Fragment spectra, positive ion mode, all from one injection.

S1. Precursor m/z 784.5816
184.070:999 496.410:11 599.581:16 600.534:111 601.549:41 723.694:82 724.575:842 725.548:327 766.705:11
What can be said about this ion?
Ion formula probably C44H83NO8P+. (p = 0.84). Observed at 56.1 min.
Annotated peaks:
- 725.548 = C42H78O7P+ (C2H5NO lost)
- 724.575 = C43H81O6P+•
- 600.534 = C39H70NO3+

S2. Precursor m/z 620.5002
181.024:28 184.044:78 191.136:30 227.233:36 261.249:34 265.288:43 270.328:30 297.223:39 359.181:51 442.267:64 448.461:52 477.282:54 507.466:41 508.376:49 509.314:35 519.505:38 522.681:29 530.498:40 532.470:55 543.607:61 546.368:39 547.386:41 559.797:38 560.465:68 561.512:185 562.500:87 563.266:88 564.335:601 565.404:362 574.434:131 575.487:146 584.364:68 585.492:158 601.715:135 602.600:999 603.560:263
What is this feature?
Composition C34H71NO6P+; not identified further. This scan alone may not settle the call. Observed at 48.7 min.

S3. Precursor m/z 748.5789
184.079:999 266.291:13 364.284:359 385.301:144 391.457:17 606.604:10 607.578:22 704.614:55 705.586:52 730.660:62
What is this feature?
Ion formula probably C41H83NO8P+. This scan alone may not settle the call. Some main peaks are unassigned, so the spectrum may be mixed. Observed at 56.3 min.

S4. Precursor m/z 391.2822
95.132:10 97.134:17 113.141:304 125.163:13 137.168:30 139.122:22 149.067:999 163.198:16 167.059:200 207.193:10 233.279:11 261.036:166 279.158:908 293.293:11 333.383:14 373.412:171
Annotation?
Likely formula C24H38O4 ([M+H]+, ion C24H39O4+). Some main peaks are unassigned, so the spectrum may be mixed. Observed at 52.7 min.

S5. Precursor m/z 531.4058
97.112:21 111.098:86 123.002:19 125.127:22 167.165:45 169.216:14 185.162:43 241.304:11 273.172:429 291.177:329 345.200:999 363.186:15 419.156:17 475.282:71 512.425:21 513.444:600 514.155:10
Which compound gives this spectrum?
Ion formula probably C30H59O5S+. This scan alone may not settle the call. Some main peaks are unassigned, so the spectrum may be mixed. Observed at 48.6 min.

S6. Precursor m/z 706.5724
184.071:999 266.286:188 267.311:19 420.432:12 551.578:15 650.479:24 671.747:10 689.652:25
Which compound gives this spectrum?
Ion formula probably C39H81NO7P+. Observed at 56.5 min.

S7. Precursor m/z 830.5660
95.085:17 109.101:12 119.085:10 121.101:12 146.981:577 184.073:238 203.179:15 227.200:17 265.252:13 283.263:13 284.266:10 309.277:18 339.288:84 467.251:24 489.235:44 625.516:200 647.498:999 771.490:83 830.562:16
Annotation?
Likely formula C46H82NO8P ([M+Na]+, ion C46H82NNaO8P+). (p = 0.77). Observed at 53.7 min.
Annotated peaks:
- 830.562 = precursor
- 771.490 = C43H73NaO8P+ (C3H9N lost)
- 489.235 = C25H39NaO6P+
- 339.288 = C21H39O3+
- 146.981 = C2H5NaO4P+

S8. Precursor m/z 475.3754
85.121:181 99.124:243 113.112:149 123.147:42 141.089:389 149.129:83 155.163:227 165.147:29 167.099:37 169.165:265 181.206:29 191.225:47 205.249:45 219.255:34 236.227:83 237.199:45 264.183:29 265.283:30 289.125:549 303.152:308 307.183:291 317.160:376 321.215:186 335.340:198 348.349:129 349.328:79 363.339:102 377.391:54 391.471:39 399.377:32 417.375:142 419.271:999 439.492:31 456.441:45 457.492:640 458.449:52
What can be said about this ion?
Ion formula probably C30H51O4+. This scan alone may not settle the call. Some main peaks are unassigned, so the spectrum may be mixed. Observed at 52.2 min.

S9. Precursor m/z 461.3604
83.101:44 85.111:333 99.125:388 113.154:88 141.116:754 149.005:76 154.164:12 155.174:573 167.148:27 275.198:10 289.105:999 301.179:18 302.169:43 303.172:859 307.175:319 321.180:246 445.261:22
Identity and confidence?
Ion formula probably C29H49O4+. This scan alone may not settle the call. Some main peaks are unassigned, so the spectrum may be mixed. Observed at 49.4 min.

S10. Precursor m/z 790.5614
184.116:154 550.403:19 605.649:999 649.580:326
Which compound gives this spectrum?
Ion formula probably C44H80NNaO7P+. The selected precursor is its M+2 isotope peak. Observed at 54.6 min.

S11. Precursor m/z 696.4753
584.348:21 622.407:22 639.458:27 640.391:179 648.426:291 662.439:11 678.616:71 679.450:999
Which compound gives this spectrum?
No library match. Ranked ion formulas (unconfirmed): C37H66N3O9+ (score 0.60, explains 47%). Neutral losses: NH3 to 679.450. Observed at 48.3 min.

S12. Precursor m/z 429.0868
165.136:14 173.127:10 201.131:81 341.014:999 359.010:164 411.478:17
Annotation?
Likely siloxane background ion. This scan alone may not settle the call. (p = 0.93). Observed at 49.5 min.

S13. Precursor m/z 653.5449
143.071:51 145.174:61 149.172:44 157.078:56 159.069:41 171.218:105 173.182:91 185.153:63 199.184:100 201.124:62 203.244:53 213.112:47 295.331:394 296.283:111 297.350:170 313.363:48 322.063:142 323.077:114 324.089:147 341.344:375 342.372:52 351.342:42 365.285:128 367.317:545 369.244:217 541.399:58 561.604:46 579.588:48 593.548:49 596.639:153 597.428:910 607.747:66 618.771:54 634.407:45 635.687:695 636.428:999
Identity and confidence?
Composition C43H73O4+; not identified further. This scan alone may not settle the call. Some main peaks are unassigned, so the spectrum may be mixed. Observed at 52.2 min.

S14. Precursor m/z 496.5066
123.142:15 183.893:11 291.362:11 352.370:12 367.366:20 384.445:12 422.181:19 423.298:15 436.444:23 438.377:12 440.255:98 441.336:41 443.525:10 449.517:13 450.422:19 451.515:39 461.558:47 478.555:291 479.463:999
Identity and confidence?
Ion formula probably C32H66NO2+. Some main peaks are unassigned, so the spectrum may be mixed. Observed at 48.8 min.

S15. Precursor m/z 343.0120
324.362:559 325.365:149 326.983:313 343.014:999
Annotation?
Likely inorganic or metal-containing ion. This scan alone may not settle the call. (p = 0.74). Observed at 51.8 min.

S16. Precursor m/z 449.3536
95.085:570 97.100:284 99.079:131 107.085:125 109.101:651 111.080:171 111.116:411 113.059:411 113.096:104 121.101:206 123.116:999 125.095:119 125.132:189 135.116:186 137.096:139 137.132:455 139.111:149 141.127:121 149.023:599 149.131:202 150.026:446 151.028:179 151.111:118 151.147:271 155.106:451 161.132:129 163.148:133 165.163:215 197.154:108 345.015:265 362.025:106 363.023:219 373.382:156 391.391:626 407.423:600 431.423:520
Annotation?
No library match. Formula: undetermined. By mass alone: 165.163 C12H21+, 163.148 C12H19+, 161.132 C12H17+, 155.106 C9H15O2+, 151.147 C11H19+, 151.111 C10H15O+, 141.127 C9H17O+, 139.111 C9H15O+, 137.132 C10H17+, 137.096 C9H13O+, 135.116 C10H15+, 125.132 C9H17+, 123.116 C9H15+, 121.101 C9H13+, 113.096 C7H13O+, 113.059 C6H9O2+, 111.116 C8H15+, 111.080 C7H11O+, 109.101 C8H13+, 107.085 C8H11+, 97.100 C7H13+, 95.085 C7H11+. Observed at 50.2 min.

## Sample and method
Organism: Homo sapiens
MS platform: LTQ Orbitrap Velos
Preparation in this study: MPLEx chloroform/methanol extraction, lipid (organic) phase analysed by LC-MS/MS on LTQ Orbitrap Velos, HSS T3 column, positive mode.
Time: 24 h
Treatment: icMERS-CoV infection
Material: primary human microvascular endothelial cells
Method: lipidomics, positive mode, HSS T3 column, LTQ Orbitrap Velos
Extract: MPLEx chloroform phase (lipids)
Data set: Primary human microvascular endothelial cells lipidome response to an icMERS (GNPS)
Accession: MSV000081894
